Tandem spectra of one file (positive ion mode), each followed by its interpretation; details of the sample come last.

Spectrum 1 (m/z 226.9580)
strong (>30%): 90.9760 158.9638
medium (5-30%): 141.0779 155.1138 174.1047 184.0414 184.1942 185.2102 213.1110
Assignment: Likely inorganic or metal-containing ion. This scan alone may not settle the call. Estimated probability 0.51. Observed at 615 s.

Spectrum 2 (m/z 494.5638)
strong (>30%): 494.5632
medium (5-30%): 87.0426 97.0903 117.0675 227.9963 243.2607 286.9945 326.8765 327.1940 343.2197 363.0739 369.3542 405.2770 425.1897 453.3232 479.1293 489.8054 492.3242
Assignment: Ion formula probably C34H72N+. This scan alone may not settle the call. Observed at 616 s.

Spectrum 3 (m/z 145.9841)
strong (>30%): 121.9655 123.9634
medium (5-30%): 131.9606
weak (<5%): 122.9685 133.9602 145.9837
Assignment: Likely inorganic or metal-containing ion. Estimated probability 0.80. Observed at 622 s.

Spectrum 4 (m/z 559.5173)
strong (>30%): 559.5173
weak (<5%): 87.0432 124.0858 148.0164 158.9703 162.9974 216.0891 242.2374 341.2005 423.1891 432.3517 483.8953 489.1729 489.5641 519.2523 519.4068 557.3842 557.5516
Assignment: Ion formula probably C34H68N2NaO2+. This ion alone may not settle the call. Observed at 625 s.

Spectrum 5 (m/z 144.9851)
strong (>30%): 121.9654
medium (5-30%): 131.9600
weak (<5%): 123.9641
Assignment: Likely inorganic or metal-containing ion. This scan alone may not settle the call. Estimated probability 0.52. Observed at 625 s.

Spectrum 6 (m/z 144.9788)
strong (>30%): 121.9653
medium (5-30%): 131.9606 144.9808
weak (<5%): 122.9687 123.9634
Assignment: Likely inorganic or metal-containing ion. This scan alone may not settle the call. Estimated probability 0.71. Observed at 626 s.

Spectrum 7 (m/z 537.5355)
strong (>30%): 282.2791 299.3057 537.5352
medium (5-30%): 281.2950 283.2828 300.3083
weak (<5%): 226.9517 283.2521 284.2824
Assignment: Ion C34H69N2O2+, likely [M+H]+ of C34H68N2O2; structure open. This scan alone may not settle the call. Estimated probability 0.93. Observed at 627 s.
Ranked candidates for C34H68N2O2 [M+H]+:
N-[2-(hexadecanoylamino)ethyl]hexadecanamide, CCCCCCCCCCCCCCCC(=O)NCCNC(=O)CCCCCCCCCCCCCCC 0.45
something else 0.55

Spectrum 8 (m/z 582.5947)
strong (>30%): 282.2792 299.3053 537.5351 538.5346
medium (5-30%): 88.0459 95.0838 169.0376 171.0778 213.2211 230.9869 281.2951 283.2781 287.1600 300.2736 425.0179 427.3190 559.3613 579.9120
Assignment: Tentatively N-[2-(hexadecanoylamino)ethyl]octadecanamide, CCCCCCCCCCCCCCCCCC(=O)NCCNC(=O)CCCCCCCCCCCCCCC or a related isomer (C36H72N2O2, [M+NH4]+). This scan alone may not settle the call. Estimated probability 0.66. Observed at 629 s.
Ranked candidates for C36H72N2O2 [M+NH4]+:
N-[2-(hexadecanoylamino)ethyl]octadecanamide, CCCCCCCCCCCCCCCCCC(=O)NCCNC(=O)CCCCCCCCCCCCCCC 0.66
something else 0.34

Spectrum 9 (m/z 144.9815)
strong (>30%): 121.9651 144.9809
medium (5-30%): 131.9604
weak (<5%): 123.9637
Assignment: Likely inorganic or metal-containing ion. Estimated probability 0.80. Observed at 629 s.

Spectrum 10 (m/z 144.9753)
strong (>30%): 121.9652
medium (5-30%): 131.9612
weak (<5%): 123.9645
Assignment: Likely inorganic or metal-containing ion. Estimated probability 0.80. Observed at 630 s.

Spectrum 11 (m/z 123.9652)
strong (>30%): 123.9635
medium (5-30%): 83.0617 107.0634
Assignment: Likely inorganic or metal-containing ion. This scan alone may not settle the call. Estimated probability 0.54. Observed at 630 s.

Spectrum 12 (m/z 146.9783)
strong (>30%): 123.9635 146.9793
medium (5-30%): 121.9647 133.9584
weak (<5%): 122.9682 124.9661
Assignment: Likely inorganic or metal-containing ion. Estimated probability 0.80. Observed at 630 s.

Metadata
Source: Homo sapiens
MS platform: maXis
Study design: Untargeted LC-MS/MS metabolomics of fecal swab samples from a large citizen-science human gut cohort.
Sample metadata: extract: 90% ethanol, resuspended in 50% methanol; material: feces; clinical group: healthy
Data set: AmericanGut3K dataset
MassIVE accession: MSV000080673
